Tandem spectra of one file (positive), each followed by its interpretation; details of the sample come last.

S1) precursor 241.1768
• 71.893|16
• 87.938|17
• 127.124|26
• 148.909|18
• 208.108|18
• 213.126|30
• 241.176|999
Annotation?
Tentative composition C12H26NaO3+. This ion alone may not settle the call. RT 549 s.

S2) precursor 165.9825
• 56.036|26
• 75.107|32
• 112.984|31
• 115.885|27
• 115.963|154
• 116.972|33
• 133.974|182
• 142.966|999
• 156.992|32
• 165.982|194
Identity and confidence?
Likely inorganic or metal-containing ion. RT 552 s.

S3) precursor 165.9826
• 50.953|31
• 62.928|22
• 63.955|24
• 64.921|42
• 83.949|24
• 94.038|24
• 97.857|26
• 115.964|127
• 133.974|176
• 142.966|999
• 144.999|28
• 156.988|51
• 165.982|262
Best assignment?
Likely inorganic or metal-containing ion. RT 562 s.

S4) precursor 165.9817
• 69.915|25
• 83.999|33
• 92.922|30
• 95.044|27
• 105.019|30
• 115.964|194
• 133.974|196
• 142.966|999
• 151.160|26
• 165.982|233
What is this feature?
Likely inorganic or metal-containing ion. RT 566 s.

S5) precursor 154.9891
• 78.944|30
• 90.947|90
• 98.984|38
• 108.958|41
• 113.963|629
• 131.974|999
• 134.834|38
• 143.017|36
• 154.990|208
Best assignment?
Likely inorganic or metal-containing ion. RT 576 s.

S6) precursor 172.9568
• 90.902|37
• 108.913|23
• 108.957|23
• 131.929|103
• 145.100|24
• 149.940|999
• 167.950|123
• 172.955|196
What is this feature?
Likely inorganic or metal-containing ion. RT 582 s.

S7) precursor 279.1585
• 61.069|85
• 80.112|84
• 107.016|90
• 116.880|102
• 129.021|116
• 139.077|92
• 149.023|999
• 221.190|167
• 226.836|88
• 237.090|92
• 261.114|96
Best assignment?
Ion C16H23O4+, likely [M+H]+ of C16H22O4; structure open. Likely class: Benzene and substituted derivatives. RT 587 s.
Peaks:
149.023 = C8H5O3+
Ranked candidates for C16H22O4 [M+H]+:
Octyl hydrogen phthalate, CCCCCCCCOC(=O)c1ccccc1C(=O)O 0.18
Dibutyl phthalate, CCCCOC(=O)c1ccccc1C(=O)OCCCC 0.05
Diisobutyl phthalate, CC(C)COC(=O)c1ccccc1C(=O)OCC(C)C 0.04
2-Methyl butyl propyl phthalate, CCCOC(=O)c1ccccc1C(=O)OCC(C)CC 0.04
other 0.69

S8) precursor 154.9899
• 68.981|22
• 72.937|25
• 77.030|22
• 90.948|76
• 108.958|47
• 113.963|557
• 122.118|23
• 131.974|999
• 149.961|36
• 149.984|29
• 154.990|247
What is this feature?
Likely inorganic or metal-containing ion. RT 589 s.

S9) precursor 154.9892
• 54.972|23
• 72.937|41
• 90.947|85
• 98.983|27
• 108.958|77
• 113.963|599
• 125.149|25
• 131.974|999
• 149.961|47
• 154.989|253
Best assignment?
Likely inorganic or metal-containing ion. RT 591 s.

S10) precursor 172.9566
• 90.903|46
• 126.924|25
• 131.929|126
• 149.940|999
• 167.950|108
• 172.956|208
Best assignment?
Likely inorganic or metal-containing ion. RT 594 s.

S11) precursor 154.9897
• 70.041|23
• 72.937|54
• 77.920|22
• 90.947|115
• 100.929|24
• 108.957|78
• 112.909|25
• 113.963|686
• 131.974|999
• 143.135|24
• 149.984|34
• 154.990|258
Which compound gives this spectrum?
Likely inorganic or metal-containing ion. RT 602 s.

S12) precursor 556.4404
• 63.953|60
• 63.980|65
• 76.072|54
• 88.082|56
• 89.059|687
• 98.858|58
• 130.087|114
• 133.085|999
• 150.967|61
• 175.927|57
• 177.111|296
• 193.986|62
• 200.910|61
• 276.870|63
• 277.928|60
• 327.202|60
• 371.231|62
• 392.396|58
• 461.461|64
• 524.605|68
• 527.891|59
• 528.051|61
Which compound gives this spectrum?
[M+NH4]+ of C28H58O9; a weak lead is Octaethylene glycol monododecyl ether, CCCCCCCCCCCCOCCOCCOCCOCCOCCOCCOCCOCCO or something close to it. Likely class: Organooxygen compounds. A better scan would help confirm this. RT 606 s.
Peaks:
177.111 = C8H17O4+
133.085 = C6H13O3+
89.059 = C4H9O2+
Ranked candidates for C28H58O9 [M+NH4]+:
Octaethylene glycol monododecyl ether, CCCCCCCCCCCCOCCOCCOCCOCCOCCOCCOCCOCCO 0.66
other 0.34

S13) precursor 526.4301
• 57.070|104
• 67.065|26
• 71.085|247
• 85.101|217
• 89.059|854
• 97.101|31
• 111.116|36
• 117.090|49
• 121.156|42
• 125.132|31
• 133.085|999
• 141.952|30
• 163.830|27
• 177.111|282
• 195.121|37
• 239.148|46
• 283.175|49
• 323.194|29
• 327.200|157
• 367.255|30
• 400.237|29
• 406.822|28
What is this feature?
[M+NH4]+ of C27H56O8; a weak lead is CCCCCCCCCCCCCOCCOCCOCCOCCOCCOCCOCCO or something close to it. Likely class: Organooxygen compounds. RT 616 s.
Peaks:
327.200 = C14H31O8+
283.175 = C12H27O7+
239.148 = C10H23O6+
117.090 = C6H13O2+
85.101 = C6H13+
71.085 = C5H11+
57.070 = C4H9+
Ranked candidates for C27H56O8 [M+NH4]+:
CCCCCCCCCCCCCOCCOCCOCCOCCOCCOCCOCCO 0.69
CC(C)CCCCCCCCCCOCCOCCOCCOCCOCCOCCOCCO 0.04
other 0.27

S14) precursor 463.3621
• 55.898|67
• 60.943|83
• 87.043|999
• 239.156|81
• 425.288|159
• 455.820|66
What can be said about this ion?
Tentative composition C25H51O7+. RT 640 s.
Peaks:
87.043 = C4H7O2+

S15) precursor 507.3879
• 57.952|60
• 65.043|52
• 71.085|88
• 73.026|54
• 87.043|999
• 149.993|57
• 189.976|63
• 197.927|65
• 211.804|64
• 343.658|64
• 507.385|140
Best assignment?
[M+H]+ of C27H54O8; a weak lead is CCCCCCCCCCCCCOCCOCCOCCOCCOCCOCCOC(C)=O or something close to it. A better scan would help confirm this. RT 640 s.
Peaks:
507.385 = precursor
87.043 = C4H7O2+
71.085 = C5H11+
Ranked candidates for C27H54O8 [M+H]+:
CCCCCCCCCCCCCOCCOCCOCCOCCOCCOCCOC(C)=O 0.56
other 0.44

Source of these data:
Instrument: Q Exactive
Study design: Deep (>500 m) Pacific Ocean seawater samples from several sites were analysed for refractory dissolved organic matter by untargeted mass spectrometry. The design is descriptive across sampling sites, with blanks and standards as controls.
Run type: blank
Dataset: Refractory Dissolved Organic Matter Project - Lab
